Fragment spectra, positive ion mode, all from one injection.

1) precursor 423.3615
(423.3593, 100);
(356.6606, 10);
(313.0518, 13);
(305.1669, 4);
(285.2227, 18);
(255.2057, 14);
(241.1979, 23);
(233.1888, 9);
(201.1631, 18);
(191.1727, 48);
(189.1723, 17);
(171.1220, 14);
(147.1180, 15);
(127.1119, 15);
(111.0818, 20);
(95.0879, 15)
Ion formula C30H47O+; adduct and structure open. This scan alone may not settle the call. Retention 363 s.

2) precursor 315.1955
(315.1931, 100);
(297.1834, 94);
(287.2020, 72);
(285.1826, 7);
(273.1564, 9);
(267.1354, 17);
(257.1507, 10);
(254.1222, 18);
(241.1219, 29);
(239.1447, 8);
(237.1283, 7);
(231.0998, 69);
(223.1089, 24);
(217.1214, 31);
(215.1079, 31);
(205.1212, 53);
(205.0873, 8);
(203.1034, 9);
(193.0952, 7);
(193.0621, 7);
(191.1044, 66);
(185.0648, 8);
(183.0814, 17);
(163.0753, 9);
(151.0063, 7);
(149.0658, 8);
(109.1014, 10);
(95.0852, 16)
Precursor loses H2O to 297.1834. Likely formula C20H26O3 ([M+H]+, ion C20H27O3+). This scan alone may not settle the call. Estimated probability 0.71. Retention 364 s.

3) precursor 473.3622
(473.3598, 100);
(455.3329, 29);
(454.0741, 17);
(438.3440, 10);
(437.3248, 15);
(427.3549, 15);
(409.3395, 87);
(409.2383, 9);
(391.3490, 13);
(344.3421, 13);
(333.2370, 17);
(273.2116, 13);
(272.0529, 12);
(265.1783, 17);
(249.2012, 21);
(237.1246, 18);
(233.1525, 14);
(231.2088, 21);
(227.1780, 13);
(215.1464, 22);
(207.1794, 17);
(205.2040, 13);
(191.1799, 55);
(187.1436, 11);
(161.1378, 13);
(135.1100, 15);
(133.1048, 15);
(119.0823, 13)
Precursor loses CH2O2 to 427.3549. Likely formula C30H48O4 ([M+H]+, ion C30H49O4+). Much of the strong signal is not assigned to this ion. Retention 364 s.

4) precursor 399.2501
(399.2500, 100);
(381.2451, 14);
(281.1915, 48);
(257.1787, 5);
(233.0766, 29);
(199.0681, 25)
Ion formula probably C18H40O7P+. Retention 365 s.

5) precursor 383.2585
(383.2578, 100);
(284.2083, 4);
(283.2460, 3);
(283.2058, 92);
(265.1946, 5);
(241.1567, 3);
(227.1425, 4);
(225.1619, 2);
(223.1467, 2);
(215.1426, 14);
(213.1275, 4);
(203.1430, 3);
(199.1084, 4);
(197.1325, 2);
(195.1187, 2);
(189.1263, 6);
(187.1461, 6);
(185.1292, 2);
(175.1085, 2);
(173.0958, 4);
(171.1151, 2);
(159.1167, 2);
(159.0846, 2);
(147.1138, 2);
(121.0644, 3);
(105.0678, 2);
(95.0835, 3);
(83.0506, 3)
Main product ions: 283.2058 C20H27O+, 265.1946 C20H25+, 215.1426 C15H19O+, 189.1263 C13H17O+. Ion formula probably C25H35O3+. Estimated probability 0.82. Retention 371 s.

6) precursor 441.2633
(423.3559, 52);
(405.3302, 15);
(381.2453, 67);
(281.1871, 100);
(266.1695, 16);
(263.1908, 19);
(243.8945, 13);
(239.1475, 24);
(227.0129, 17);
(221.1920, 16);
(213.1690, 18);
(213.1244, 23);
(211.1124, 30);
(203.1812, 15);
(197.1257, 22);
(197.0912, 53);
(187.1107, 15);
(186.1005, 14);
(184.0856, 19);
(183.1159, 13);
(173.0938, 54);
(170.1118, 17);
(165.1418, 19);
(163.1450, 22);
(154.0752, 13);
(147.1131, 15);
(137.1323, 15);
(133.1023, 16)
Ion formula probably C27H37O5+. This scan alone may not settle the call. Much of the strong signal is not assigned to this ion. Retention 372 s.

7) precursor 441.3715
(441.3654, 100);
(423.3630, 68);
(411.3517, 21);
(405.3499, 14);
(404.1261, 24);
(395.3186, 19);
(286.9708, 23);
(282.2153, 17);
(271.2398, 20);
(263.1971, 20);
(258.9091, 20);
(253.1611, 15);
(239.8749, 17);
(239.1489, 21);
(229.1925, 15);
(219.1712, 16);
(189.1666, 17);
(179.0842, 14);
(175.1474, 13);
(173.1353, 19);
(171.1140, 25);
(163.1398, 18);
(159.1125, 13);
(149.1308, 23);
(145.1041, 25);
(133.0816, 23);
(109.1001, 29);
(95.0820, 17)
Precursor loses 2 H2O to 405.3499. Low-mass fragments fit 109.1001 C8H13+. Retention 374 s.

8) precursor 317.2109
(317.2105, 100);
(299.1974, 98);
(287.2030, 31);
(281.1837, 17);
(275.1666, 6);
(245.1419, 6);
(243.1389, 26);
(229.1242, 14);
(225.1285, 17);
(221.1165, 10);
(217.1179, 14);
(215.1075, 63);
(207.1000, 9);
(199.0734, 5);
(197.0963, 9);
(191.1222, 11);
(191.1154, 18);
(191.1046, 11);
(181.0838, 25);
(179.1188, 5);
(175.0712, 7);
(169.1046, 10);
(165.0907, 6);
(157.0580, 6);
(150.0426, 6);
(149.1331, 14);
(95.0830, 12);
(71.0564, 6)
Assigned ions: 221.1165 C13H17O3+, 207.1000 C12H15O3+, 165.0907 C10H13O2+, 149.1331 C11H17+. Ion formula probably C20H29O3+. Retention 377 s.

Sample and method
Organism or sample type: Rosmarinus officinalis
Mass spectrometer: Maxis II qTOF
Setting: plant zone 3
Material: leaf
Method: Maxis II qTOF
Study: Rosmarinus officinalis - Rosemary plant - 3D molecular cartography
MassIVE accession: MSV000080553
